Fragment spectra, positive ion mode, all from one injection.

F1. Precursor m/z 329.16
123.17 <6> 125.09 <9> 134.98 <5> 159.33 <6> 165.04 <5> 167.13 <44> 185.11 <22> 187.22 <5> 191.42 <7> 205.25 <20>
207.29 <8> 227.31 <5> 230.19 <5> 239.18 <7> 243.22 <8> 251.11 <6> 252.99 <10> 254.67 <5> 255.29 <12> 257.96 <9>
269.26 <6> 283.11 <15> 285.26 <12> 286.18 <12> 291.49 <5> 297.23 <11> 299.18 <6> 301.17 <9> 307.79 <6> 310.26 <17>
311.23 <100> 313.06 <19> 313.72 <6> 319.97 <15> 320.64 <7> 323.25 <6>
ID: Best ion formula, uncertain: C14H26NaO7+. The call may need more than this one scan. Retention time: 1249 s. Energy setting: 35.

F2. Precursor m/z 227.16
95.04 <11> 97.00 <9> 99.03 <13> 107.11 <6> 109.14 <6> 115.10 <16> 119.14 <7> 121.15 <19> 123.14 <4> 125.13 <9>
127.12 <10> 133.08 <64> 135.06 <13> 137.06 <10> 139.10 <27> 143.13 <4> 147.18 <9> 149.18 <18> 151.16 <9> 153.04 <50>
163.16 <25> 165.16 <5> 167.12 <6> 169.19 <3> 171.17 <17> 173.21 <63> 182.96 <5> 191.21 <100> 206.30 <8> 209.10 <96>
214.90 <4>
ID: Best ion formula, uncertain: C13H23O3+. The call may need more than this one scan. Retention time: 1186 s. Energy setting: 35.

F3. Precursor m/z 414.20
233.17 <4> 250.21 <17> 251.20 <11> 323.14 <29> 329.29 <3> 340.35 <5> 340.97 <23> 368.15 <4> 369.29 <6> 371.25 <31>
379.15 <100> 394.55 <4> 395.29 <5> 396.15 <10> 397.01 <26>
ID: Best ion formula, uncertain: C16H32NO11+. The call may need more than this one scan. Retention time: 1244 s. Energy setting: 35.

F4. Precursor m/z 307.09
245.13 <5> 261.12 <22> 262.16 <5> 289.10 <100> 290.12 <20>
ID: Best ion formula, uncertain: C17H16NaO4+. The call may need more than this one scan. Retention time: 1181 s. Energy setting: 35.

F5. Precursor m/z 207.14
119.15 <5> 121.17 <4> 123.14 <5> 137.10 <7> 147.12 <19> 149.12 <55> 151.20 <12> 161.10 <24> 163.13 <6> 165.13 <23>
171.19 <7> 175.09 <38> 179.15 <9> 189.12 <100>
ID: Best ion formula, uncertain: C13H19O2+. The call may need more than this one scan. Retention time: 1204 s. Energy setting: 35.

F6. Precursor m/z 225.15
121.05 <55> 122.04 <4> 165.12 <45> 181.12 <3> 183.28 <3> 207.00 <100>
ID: Best ion formula, uncertain: C13H21O3+. The call may need more than this one scan. The spectrum may be mixed. Retention time: 1199 s. Energy setting: 35.

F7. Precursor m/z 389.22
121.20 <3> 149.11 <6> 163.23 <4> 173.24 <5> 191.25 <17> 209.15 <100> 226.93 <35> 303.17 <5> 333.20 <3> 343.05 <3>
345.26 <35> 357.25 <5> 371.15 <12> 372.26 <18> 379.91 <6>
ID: Best ion formula, uncertain: C19H33O8+. The call may need more than this one scan. Retention time: 1247 s. Energy setting: 35.

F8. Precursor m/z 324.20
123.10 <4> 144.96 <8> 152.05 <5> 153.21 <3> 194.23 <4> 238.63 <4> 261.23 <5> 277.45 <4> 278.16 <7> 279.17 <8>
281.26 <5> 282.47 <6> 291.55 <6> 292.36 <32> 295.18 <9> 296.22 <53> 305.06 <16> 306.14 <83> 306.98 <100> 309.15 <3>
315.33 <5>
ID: Best ion formula, uncertain: C14H30NO7+. The call may need more than this one scan. Retention time: 1250 s. Energy setting: 35.

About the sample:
Listed for the study as a whole: Medicago truncatula, blank sample
Instrument: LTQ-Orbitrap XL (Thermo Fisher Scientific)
This injection: organism: Medicago truncatula; treatment: 15N-labeled; cultivar: Jemalong A17; tissue: shoot
Dataset: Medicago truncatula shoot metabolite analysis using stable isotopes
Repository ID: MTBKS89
